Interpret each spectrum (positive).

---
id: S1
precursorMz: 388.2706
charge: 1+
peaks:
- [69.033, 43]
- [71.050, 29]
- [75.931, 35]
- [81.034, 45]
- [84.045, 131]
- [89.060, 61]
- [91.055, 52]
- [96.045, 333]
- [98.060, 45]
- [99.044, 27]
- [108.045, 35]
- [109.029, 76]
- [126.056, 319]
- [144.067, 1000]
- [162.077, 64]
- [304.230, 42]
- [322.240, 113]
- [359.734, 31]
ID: Ion formula probably C20H38NO6+. May be an in-source fragment. Eluted at 7.3 min.

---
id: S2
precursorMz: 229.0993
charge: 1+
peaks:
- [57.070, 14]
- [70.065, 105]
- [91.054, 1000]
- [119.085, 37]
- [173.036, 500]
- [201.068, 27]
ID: Mass differences fit C4H8 to 173.036. By mass alone: 91.054 C7H7+, 70.065 C4H8N+. Eluted at 7.0 min.

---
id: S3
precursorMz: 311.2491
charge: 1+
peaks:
- [106.065, 1000, "C7H8N+"]
- [162.128, 811, "C11H16N+"]
- [199.123, 377, "C13H15N2+"]
- [225.138, 108, "C15H17N2+ loss of C6H14"]
- [254.177, 24]
- [255.185, 147, "C17H23N2+ loss of C4H8"]
- [282.204, 18]
- [311.247, 32, "C21H31N2+ (precursor)"]
ID: [M+H]+ of C21H30N2; best candidate, uncertain: N-butan-2-yl-4-[[4-(butan-2-ylamino)phenyl]methyl]aniline, CCC(C)Nc1ccc(Cc2ccc(NC(C)CC)cc2)cc1. Likely class: Benzene and substituted derivatives. Confidence 0.69. Eluted at 5.5 min.
Candidates for C21H30N2 [M+H]+, with the chance of each: N-butan-2-yl-4-[[4-(butan-2-ylamino)phenyl]methyl]aniline, CCC(C)Nc1ccc(Cc2ccc(NC(C)CC)cc2)cc1 0.69; 4-[(4-amino-3-butan-2-ylphenyl)methyl]-2-butan-2-ylaniline, CCC(C)c1cc(Cc2ccc(N)c(C(C)CC)c2)ccc1N 0.04; not listed 0.27

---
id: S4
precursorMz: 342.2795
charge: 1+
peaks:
- [91.054, 1000, "C7H7+"]
- [146.645, 27]
- [183.685, 31]
- [250.218, 477]
- [342.281, 463, "C23H36NO+ (precursor)"]
ID: Ion formula C23H36NO+; adduct and structure open. Confidence 0.99. Eluted at 7.0 min.

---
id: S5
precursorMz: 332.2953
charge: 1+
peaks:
- [91.054, 1000, "C7H7+"]
- [103.955, 22]
- [240.233, 372, "C15H30NO+ loss of C7H8"]
- [332.296, 244, "C22H38NO+ (precursor)"]
ID: C22H38NO+; most likely C22H37NO as [M+H]+. No structure assigned. Confidence 0.78. Eluted at 7.8 min.
Candidates for C22H37NO [M+H]+, with the chance of each: N-Benzylpentadecanamide, CCCCCCCCCCCCCCC(=O)NCc1ccccc1 0.14; CC(C)CCC1(CCNCc2ccccc2)CCOC(C(C)C)C1 0.04; not listed 0.82

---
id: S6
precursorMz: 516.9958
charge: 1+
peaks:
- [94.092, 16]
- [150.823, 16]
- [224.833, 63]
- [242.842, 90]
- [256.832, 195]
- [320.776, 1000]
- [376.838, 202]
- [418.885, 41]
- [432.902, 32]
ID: Reads as inorganic or metal-containing ion. Confidence 0.80. Eluted at 5.9 min.

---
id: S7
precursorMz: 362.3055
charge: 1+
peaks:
- [72.085, 25]
- [91.055, 1000, "C7H7+"]
- [134.884, 24]
- [252.234, 33]
- [254.250, 89]
- [270.246, 255]
- [362.309, 445, "C23H40NO2+ (precursor)"]
ID: Ion formula C23H40NO2+; adduct and structure open. A better scan would help confirm this. Confidence 0.97. Eluted at 6.3 min.
Candidates for C23H40NO2 [M]+, with the chance of each: C[N+](C)(CCCCCCCCCCCCCC(=O)O)Cc1ccccc1 0.27; not listed 0.73

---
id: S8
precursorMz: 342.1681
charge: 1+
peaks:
- [62.060, 108, "C2H8NO+"]
- [67.054, 47, "C5H7+"]
- [170.154, 120, "C10H20NO+"]
- [201.149, 1000, "C11H21O3+"]
- [257.073, 53]
- [335.090, 58]
ID: Likely the lipid LPE 8:0 (C13H28NO7P, [M+H]+). Confidence 0.70. Eluted at 5.8 min.

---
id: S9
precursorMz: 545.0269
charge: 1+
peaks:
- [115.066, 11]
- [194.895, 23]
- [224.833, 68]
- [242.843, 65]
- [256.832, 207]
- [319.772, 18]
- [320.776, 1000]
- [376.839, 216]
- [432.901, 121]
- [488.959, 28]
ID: Reads as inorganic or metal-containing ion. Confidence 0.80. Eluted at 7.2 min.

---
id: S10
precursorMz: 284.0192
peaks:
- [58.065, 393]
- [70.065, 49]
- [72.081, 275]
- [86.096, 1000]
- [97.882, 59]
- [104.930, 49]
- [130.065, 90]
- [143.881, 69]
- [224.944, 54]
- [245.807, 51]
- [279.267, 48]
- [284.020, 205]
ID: By mass alone: 72.081 C4H10N+, 58.065 C3H8N+. Eluted at 6.0 min.

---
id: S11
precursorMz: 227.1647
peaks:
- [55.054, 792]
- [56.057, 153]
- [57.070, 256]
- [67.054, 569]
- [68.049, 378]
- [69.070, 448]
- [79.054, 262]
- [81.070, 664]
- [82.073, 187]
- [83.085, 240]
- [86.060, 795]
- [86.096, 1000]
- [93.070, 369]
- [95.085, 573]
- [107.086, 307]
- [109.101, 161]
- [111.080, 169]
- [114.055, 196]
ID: By mass alone: 111.080 C7H11O+, 109.101 C8H13+, 107.086 C8H11+, 95.085 C7H11+, 93.070 C7H9+, 83.085 C6H11+, 81.070 C6H9+, 79.054 C6H7+, 69.070 C5H9+, 67.054 C5H7+, 57.070 C4H9+, 55.054 C4H7+. Eluted at 7.0 min.

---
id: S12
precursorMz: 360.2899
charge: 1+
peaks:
- [61.242, 42]
- [68.813, 40]
- [90.155, 44]
- [91.054, 1000, "C7H7+"]
- [92.701, 53]
- [234.606, 53]
- [268.228, 242, "C16H30NO2+ loss of C7H8"]
- [360.291, 321, "C23H38NO2+ (precursor)"]
ID: Ion formula C23H38NO2+; adduct and structure open. Likely class: Benzene and substituted derivatives. Confidence 1.00. Eluted at 7.2 min.

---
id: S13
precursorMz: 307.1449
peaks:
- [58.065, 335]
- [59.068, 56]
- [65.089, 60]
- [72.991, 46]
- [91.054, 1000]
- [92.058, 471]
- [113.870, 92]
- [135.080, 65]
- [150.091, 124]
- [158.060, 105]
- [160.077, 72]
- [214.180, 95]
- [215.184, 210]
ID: Tentative formulas, best first: C19H19N2O2+ (61% of fragment height). Top candidate: [M+H]+ of C19H18N2O2. Under C19H19N2O2+: main product ions: 158.060 C10H8NO+, 150.091 C9H12NO+, 135.080 C9H11O+, 91.054 C7H7+, 58.065 C3H8N+. Eluted at 5.8 min.

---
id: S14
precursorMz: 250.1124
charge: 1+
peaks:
- [69.070, 402, "C5H9+"]
- [134.046, 165, "C5H4N5+"]
- [165.023, 78, "C6H5N4S+ loss of C5H11N"]
- [167.082, 30]
- [182.050, 1000, "C6H8N5S+ loss of C5H8"]
- [194.050, 109]
- [243.825, 36]
- [250.113, 102, "C11H16N5S+ (precursor)"]
ID: [M+H]+ of C11H15N5S; best candidate, uncertain: N-(3-methylbut-2-enyl)-2-methylsulfanyl-7H-purin-6-amine, CSc1nc(NCC=C(C)C)c2[nH]cnc2n1. Confidence 0.61. Eluted at 6.9 min.
Candidates for C11H15N5S [M+H]+, with the chance of each: N-(3-methylbut-2-enyl)-2-methylsulfanyl-7H-purin-6-amine, CSc1nc(NCC=C(C)C)c2[nH]cnc2n1 0.61; not listed 0.39

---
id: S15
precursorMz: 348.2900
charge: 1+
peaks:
- [91.054, 1000, "C7H7+"]
- [98.885, 12]
- [136.062, 28]
- [165.993, 11]
- [256.228, 283]
- [348.291, 307, "C22H38NO2+ (precursor)"]
ID: C22H38NO2+; most likely C22H38NO2 as [M]+. No structure assigned. Confidence 0.87. Eluted at 7.5 min.
Candidates for C22H38NO2 [M]+, with the chance of each: C[N+](C)(CCCCCCCCCCCCC(=O)O)Cc1ccccc1 (in silico) 0.14; not listed 0.86

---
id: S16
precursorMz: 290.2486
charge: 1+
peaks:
- [58.065, 382, "C3H8N+"]
- [91.054, 1000, "C7H7+"]
- [198.185, 306, "C12H24NO+ loss of C7H8"]
- [205.050, 23]
- [290.248, 222, "C19H32NO+ (precursor)"]
ID: C19H32NO+; most likely C19H32NO as [M]+. No structure assigned. Likely class: Benzene and substituted derivatives. Confidence 0.86. Eluted at 5.9 min.
Candidates for C19H32NO [M]+, with the chance of each: CC(=O)CCCCCCCC[N+](C)(C)Cc1ccccc1 (in silico) 0.23; not listed 0.77

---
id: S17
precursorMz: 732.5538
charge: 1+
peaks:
- [83.086, 73, "C6H11+"]
- [95.086, 114, "C7H11+"]
- [109.102, 120]
- [379.984, 65]
- [483.210, 64]
- [539.640, 84]
- [591.547, 1000, "C35H76O4P+"]
ID: C40H79NO8P+; most likely C40H75O8P as [M+NH4]+. No structure assigned. A better scan would help confirm this. Confidence 0.74. Eluted at 7.7 min.

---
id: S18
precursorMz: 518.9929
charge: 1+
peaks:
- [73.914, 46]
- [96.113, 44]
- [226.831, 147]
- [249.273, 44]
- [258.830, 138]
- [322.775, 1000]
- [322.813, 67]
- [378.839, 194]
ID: Reads as inorganic or metal-containing ion. Confidence 0.80. Eluted at 6.0 min.

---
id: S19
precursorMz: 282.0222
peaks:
- [57.070, 43, "C4H9+"]
- [58.065, 333, "C3H8N+"]
- [69.069, 42, "C5H9+"]
- [72.081, 243, "C4H10N+"]
- [86.096, 1000, "C5H12N+"]
- [128.142, 46]
- [134.096, 336, "C9H12N+"]
- [148.031, 39]
- [154.805, 46]
- [282.023, 268, "C11H15Cl3NO+ (precursor)"]
ID: [M+H]+ of C11H14Cl3NO; best candidate, uncertain: Prochloraz BTS40348, CCCNCCOc1c(Cl)cc(Cl)cc1Cl. Confidence 0.60. Eluted at 6.0 min.
Candidates for C11H14Cl3NO [M+H]+, with the chance of each: Prochloraz BTS40348, CCCNCCOc1c(Cl)cc(Cl)cc1Cl 0.60; not listed 0.40

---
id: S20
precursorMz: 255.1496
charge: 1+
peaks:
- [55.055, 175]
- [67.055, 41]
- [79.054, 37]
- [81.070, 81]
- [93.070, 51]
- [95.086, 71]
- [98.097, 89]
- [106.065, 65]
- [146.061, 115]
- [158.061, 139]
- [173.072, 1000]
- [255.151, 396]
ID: C16H19N2O+; most likely C16H18N2O as [M+H]+. No structure assigned. Eluted at 5.6 min.

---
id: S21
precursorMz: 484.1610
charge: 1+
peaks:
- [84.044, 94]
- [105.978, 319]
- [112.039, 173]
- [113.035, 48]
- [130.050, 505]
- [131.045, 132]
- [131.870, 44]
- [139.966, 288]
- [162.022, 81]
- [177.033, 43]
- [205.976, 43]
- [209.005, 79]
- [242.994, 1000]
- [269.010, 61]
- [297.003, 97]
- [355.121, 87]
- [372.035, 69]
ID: By mass alone: 130.050 C5H8NO3+, 112.039 C5H6NO2+, 84.044 C4H6NO+. Eluted at 7.2 min.

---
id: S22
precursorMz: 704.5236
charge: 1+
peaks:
- [81.065, 16]
- [81.071, 101]
- [83.087, 56]
- [93.072, 17]
- [95.080, 18]
- [95.087, 128]
- [97.103, 37]
- [109.103, 56]
- [121.104, 38]
- [123.119, 24]
- [135.120, 40]
- [149.136, 20]
- [294.287, 44]
- [313.282, 20]
- [325.282, 21]
- [563.366, 31]
- [563.409, 49, "C30H60O7P+"]
- [563.518, 1000]
ID: C38H75NO8P+; most likely C38H74NO8P as [M+H]+. No structure assigned. Likely class: Glycerophospholipids. Confidence 0.86. Eluted at 5.7 min.
Candidates for C38H74NO8P [M+H]+, with the chance of each: CCCCCCCCCCCCCCCC(=O)OCC(COP(=O)(O)OCCN)OC(=O)CCCCCCCC1CC1CCCCCC 0.11; CCCCCCCCCCCCCCCC(=O)OC(COC(=O)CCCCCCCC1CC1CCCCCC)COP(=O)(O)OCCN 0.05; not listed 0.84

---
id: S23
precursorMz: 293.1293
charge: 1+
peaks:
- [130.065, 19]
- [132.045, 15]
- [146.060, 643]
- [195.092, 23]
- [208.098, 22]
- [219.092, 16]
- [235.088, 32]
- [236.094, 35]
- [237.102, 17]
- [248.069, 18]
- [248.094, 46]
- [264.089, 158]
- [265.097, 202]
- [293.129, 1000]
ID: Mass differences fit C2H4 to 265.097. Tentative formulas, best first: C18H17N2O2+ (82% of fragment height). Top candidate: [M+H]+ of C18H16N2O2. Under C18H17N2O2+: assigned ions: 265.097 C16H13N2O2+, 146.060 C9H8NO+. Eluted at 5.7 min.

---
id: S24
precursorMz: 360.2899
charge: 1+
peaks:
- [75.581, 44]
- [91.055, 1000, "C7H7+"]
- [268.230, 396]
- [360.293, 377, "C23H38NO2+ (precursor)"]
ID: Ion formula C23H38NO2+; adduct and structure open. Likely class: Benzene and substituted derivatives. Confidence 1.00. Eluted at 6.7 min.

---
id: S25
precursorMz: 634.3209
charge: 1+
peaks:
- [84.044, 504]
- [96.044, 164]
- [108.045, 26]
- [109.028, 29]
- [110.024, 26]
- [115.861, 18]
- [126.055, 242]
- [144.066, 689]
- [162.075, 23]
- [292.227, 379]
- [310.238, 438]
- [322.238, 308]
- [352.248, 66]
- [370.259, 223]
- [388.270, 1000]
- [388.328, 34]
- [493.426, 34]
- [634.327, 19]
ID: By mass alone: 144.066 C6H10NO3+, 126.055 C6H8NO2+, 96.044 C5H6NO+, 84.044 C4H6NO+. Tentative formulas, best first: C31H49NNaO11+ (93% of fragment height). Eluted at 7.7 min.

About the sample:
Organism or sample type: Escherichia coli
Acquired on: Orbitrap ID-X
Sample: medium: M9; extract: methanol pellet extraction; method: Orbitrap ID-X LC-MS/MS
Title: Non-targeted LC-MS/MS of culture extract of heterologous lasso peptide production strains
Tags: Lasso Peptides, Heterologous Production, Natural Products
